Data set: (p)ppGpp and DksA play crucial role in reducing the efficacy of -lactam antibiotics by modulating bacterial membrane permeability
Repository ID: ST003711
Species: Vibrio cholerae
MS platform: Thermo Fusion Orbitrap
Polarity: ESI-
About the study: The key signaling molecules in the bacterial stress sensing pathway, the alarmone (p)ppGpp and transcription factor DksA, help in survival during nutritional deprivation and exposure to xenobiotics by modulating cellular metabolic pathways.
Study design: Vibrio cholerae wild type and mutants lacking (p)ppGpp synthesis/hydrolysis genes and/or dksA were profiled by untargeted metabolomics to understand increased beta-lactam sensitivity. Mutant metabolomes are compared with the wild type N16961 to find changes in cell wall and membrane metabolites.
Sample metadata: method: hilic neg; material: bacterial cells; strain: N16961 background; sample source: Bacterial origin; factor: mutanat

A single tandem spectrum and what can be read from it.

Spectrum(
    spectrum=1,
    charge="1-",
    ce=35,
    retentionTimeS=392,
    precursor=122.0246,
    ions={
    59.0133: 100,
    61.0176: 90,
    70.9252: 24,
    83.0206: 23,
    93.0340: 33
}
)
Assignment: Ion formula probably C6H4NO2-. A better scan would help confirm this.
